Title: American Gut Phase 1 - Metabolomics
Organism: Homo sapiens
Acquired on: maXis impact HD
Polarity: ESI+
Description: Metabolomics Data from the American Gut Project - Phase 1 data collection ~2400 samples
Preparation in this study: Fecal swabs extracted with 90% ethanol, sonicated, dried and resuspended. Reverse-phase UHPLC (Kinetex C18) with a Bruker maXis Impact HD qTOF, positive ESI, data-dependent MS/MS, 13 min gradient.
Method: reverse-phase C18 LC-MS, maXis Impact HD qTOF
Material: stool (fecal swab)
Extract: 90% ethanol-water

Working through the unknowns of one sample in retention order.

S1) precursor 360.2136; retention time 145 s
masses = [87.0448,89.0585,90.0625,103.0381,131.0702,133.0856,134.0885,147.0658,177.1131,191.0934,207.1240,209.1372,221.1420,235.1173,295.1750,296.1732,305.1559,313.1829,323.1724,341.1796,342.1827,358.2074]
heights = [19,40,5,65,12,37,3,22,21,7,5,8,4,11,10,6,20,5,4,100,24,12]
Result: Low-mass fragments fit 103.0381 C4H7O3+, 89.0585 C4H9O2+, 87.0448 C4H7O2+. Commonly read as 89.0585 (polyethylene glycol unit), though other structures fit.

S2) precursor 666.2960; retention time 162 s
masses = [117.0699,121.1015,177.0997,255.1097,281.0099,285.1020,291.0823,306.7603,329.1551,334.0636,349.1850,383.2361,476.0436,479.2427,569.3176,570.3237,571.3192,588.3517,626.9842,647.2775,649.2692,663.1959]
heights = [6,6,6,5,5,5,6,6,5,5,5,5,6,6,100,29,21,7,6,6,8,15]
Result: Ranked ion formulas (unconfirmed): C30H52NO11S2+ (score 0.21, explains 78%). Low-mass fragments fit 121.1015 C9H13+, 117.0699 C9H9+.

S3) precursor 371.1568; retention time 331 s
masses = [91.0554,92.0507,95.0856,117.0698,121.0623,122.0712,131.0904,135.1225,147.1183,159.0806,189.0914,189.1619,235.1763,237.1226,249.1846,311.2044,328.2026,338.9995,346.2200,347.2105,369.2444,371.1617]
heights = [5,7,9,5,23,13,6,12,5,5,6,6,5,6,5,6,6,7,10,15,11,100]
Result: Low-mass fragments fit 117.0698 C9H9+, 95.0856 C7H11+.

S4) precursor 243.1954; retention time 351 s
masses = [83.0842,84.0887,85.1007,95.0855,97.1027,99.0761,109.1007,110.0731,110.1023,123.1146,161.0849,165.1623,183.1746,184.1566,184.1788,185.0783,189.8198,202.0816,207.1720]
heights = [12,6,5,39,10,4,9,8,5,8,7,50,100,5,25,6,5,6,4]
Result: Composition C14H27O3+; not identified further. This scan alone may not settle the call. Confidence 0.98.
Candidates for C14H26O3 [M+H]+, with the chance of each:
- [(Z)-12-hydroxydodec-9-enyl] acetate, CC(=O)OCCCCCCCCC=CCCO 0.13
- something else 0.87
Annotated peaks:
- 85.1007 C6H13+
- 95.0855 C7H11+
- 109.1007 C8H13+
- 183.1746 C12H23O+

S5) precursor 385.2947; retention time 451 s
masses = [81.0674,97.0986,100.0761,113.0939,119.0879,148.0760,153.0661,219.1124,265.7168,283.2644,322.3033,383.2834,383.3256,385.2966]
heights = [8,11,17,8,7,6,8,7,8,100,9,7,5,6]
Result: Ion formula probably C22H41O5+. Another ion of the same compound would help confirm this.

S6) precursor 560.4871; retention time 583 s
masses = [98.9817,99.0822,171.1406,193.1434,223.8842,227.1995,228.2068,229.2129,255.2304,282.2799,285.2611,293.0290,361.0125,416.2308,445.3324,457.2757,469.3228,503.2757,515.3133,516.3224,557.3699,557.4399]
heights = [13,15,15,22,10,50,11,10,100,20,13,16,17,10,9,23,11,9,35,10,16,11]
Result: Ion formula probably C32H66NO6+. Another ion of the same compound would help confirm this. Confidence 0.54.
Annotated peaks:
- 193.1434 C9H21O4+
- 227.1995 C14H27O2+
- 255.2304 C16H31O2+
- 282.2799 C18H36NO+
